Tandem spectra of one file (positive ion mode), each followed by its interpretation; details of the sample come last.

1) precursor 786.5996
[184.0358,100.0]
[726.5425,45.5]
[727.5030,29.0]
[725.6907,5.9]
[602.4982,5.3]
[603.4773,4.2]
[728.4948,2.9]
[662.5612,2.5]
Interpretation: Best ion formula, uncertain: C44H85NO8P+. Class: Glycerophospholipids. (p = 0.85). Retention 1301 s.
Fragment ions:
  184.0358 = C8H8O5+•
  603.4773 = C34H68O6P+
  726.5425 = C41H77NO7P+

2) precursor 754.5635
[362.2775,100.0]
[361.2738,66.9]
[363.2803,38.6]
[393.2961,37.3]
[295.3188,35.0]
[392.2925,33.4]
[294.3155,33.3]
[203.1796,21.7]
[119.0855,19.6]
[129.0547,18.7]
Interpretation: Small ions: 129.0547 C6H9O3+, 119.0855 C9H11+. Retention 1303 s.

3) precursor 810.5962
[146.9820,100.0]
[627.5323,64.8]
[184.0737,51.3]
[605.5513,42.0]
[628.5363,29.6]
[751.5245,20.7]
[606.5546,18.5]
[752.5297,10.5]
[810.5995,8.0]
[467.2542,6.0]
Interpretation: The ion is C44H86NNaO8P+. A better scan would help confirm this. (p = 0.92). Retention 1311 s.
Fragment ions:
  146.9820 = C2H5NaO4P+
  467.2542 = C23H41NaO6P+
  605.5513 = C39H73O4+
  751.5245 = C41H77NaO8P+
  810.5995 = C44H86NNaO8P+ (precursor)

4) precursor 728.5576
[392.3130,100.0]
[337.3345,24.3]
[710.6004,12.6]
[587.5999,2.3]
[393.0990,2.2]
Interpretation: Best ion formula, uncertain: C41H79NO7P+. A better scan would help confirm this. Retention 1315 s.

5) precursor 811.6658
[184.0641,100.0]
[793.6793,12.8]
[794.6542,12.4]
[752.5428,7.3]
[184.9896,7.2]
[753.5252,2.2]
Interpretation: Probably SM 42:3;O2, C47H91N2O6P, as [M+H]+. A better scan would help confirm this. (p = 0.79). Retention 1317 s.

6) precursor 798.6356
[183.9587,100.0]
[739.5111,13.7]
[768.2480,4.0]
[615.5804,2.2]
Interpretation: Best ion formula, uncertain: C46H89NO7P+. Some main peaks are unassigned, so the spectrum may be mixed. Retention 1328 s.

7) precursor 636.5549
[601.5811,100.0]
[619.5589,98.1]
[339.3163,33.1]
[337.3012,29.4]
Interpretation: Likely inorganic or metal-containing ion. (p = 0.80). Retention 1339 s.

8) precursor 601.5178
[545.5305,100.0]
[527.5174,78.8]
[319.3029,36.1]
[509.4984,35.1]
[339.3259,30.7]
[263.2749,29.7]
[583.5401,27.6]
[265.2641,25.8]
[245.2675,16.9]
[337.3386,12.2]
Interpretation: Best ion formula, uncertain: C39H69O4+. (p = 0.59). Retention 1339 s.
Fragment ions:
  339.3259 = C22H43O2+
  527.5174 = C37H67O+
  545.5305 = C37H69O2+

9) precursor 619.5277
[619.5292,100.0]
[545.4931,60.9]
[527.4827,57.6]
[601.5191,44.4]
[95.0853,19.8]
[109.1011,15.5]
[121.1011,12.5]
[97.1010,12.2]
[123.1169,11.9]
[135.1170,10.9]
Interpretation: C39H71O5+; most likely C39H70O5 as [M+H]+. No structure assigned. (p = 0.85). Retention 1342 s.
Fragment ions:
  95.0853 = C7H11+
  97.1010 = C7H13+
  109.1011 = C8H13+
  121.1011 = C9H13+
  123.1169 = C9H15+
  135.1170 = C10H15+
  527.4827 = C36H63O2+
  545.4931 = C36H65O3+
  601.5191 = C39H69O4+
  619.5292 = C39H71O5+ (precursor)

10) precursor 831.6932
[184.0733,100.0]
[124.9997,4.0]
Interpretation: C47H96N2O7P+; most likely C47H95N2O7P as [M+H]+. No structure assigned. (p = 0.90). Retention 1343 s.
Fragment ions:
  184.0733 = C5H15NO4P+

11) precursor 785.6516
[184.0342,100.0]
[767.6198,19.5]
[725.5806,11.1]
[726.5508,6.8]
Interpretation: The ion is C45H90N2O6P+. A better scan would help confirm this. Some main peaks are unassigned, so the spectrum may be mixed. Retention 1346 s.

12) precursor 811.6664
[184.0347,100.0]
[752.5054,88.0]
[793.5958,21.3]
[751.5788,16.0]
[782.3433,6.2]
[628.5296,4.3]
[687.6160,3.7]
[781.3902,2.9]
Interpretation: Best ion formula, uncertain: C47H92N2O6P+. A better scan would help confirm this. Some main peaks are unassigned, so the spectrum may be mixed. Retention 1350 s.

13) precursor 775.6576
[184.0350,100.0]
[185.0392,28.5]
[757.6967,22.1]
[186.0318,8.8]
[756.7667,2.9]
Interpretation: Best ion formula, uncertain: C44H90N2O6P+. The selected precursor is its M+2 isotope peak. Retention 1351 s.

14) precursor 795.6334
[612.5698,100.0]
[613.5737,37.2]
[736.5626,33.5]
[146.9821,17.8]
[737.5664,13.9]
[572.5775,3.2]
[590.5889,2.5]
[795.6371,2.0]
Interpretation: C44H89N2NaO6P+; most likely C44H89N2O6P as [M+Na]+. No structure assigned. Class: Sphingolipids. (p = 0.78). Retention 1351 s.
Fragment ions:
  146.9821 = C2H5NaO4P+
  736.5626 = C41H80NNaO6P+
  795.6371 = C44H89N2NaO6P+ (precursor)

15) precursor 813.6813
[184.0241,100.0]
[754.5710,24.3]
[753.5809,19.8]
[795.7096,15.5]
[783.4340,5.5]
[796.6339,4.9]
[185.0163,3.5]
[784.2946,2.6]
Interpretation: Best ion formula, uncertain: C47H94N2O6P+. A better scan would help confirm this. Retention 1353 s.

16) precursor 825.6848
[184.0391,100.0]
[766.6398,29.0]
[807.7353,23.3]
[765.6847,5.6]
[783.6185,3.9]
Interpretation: Probably SM 43:3;O2, C48H93N2O6P, as [M+H]+. A better scan would help confirm this. (p = 0.85). Retention 1356 s.
Fragment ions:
  184.0391 = C11H6NO2+

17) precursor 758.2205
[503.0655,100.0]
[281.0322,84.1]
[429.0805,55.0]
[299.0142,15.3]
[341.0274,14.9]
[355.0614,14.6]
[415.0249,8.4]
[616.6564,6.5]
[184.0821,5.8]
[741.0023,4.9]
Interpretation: Likely siloxane background ion. A better scan would help confirm this. (p = 0.93). Retention 1359 s.

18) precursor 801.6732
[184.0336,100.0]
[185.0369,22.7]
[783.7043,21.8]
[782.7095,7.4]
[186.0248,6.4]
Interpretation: Best ion formula, uncertain: C46H92N2O6P+. The selected precursor is its M+2 isotope peak. Retention 1360 s.

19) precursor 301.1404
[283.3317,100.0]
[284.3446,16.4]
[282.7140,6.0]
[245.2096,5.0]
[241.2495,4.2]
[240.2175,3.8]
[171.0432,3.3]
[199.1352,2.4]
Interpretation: Best ion formula, uncertain: C16H22NaO4+. A better scan would help confirm this. Retention 1361 s.

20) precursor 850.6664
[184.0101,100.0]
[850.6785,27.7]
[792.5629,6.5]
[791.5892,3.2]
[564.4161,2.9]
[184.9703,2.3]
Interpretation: The ion is C50H93NO7P+. A better scan would help confirm this. Some main peaks are unassigned, so the spectrum may be mixed. Retention 1364 s.

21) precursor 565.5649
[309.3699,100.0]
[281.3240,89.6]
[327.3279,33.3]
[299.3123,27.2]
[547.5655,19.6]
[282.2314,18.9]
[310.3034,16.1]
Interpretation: The ion is C36H73N2O2+. A better scan would help confirm this. Some main peaks are unassigned, so the spectrum may be mixed. Retention 1366 s.

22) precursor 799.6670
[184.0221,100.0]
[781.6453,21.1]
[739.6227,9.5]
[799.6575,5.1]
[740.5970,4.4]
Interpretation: The ion is C46H92N2O6P+. A better scan would help confirm this. Some main peaks are unassigned, so the spectrum may be mixed. Retention 1374 s.

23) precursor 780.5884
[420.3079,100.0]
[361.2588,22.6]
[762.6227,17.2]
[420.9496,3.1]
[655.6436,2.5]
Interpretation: Best ion formula, uncertain: C45H83NO7P+. Retention 1377 s.

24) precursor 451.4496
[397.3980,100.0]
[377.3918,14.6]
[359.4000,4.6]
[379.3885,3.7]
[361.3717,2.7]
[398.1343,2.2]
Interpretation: Best ion formula, uncertain: C30H59O2+. This ion alone may not settle the call. Some main peaks are unassigned, so the spectrum may be mixed. Retention 1377 s.

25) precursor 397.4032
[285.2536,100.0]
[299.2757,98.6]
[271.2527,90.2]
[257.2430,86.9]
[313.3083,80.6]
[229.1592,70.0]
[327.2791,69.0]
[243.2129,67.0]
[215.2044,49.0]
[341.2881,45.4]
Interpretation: Best ion formula, uncertain: C26H53O2+. A better scan would help confirm this. Some main peaks are unassigned, so the spectrum may be mixed. Retention 1379 s.

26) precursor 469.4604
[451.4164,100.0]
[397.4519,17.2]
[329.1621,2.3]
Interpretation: The ion is C30H61O3+. A better scan would help confirm this. Some main peaks are unassigned, so the spectrum may be mixed. Retention 1380 s.

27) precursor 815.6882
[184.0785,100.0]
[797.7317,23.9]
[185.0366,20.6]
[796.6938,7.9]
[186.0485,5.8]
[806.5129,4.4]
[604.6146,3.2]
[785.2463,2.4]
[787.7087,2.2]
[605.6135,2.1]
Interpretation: Best ion formula, uncertain: C47H94N2O6P+. The selected precursor is its M+2 isotope peak. Retention 1388 s.

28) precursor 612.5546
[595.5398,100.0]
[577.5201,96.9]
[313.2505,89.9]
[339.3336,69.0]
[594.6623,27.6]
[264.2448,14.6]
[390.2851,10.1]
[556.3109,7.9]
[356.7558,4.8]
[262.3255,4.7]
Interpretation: Best ion formula, uncertain: C37H74NO5+. Retention 1389 s.

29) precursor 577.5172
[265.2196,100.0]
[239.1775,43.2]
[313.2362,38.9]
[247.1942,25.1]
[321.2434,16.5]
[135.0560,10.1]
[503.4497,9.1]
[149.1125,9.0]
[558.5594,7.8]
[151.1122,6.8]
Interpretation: The ion is C37H69O4+. A better scan would help confirm this. Retention 1390 s.

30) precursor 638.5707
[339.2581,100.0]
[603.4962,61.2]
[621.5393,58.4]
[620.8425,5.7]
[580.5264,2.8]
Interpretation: Best ion formula, uncertain: C39H76NO5+. A better scan would help confirm this. Retention 1392 s.

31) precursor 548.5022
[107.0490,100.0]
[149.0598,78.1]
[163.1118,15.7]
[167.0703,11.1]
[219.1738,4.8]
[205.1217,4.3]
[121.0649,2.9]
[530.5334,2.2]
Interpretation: [M+NH4]+ of C35H62O3; probably Irganox 1076, CCCCCCCCCCCCCCCCCCOC(=O)CCc1cc(C(C)(C)C)c(O)c(C(C)(C)C)c1 or a near isomer. Class: Fatty Acyls. (p = 0.82). Retention 1392 s.
Possible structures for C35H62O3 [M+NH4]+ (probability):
  Irganox 1076, CCCCCCCCCCCCCCCCCCOC(=O)CCc1cc(C(C)(C)C)c(O)c(C(C)(C)C)c1 82%
  none of these 18%
Fragment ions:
  107.0490 = C7H7O+
  149.0598 = C9H9O2+
  163.1118 = C11H15O+
  167.0703 = C9H11O3+
  205.1217 = C13H17O2+
  219.1738 = C15H23O+

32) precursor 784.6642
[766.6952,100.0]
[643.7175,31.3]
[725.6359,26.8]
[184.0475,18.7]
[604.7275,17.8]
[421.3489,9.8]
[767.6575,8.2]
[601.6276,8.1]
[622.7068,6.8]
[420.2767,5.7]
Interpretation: Best ion formula, uncertain: C46H90NO8+. A better scan would help confirm this. Some main peaks are unassigned, so the spectrum may be mixed. Retention 1408 s.

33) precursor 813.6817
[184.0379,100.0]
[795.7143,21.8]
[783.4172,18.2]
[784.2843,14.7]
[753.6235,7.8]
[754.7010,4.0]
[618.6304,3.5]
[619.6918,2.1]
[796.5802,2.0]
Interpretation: Best ion formula, uncertain: C47H94N2O6P+. A better scan would help confirm this. Retention 1414 s.

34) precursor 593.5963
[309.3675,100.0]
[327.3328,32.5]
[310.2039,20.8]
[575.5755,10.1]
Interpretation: Best ion formula, uncertain: C38H77N2O2+. A better scan would help confirm this. Some main peaks are unassigned, so the spectrum may be mixed. Retention 1426 s.

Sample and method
Organism: Homo sapiens
Sample metadata: material: plasma; method: LC-MS positive mode, Orbitrap Velos, CSH column; extract: modified Folch chloroform/methanol
Dataset: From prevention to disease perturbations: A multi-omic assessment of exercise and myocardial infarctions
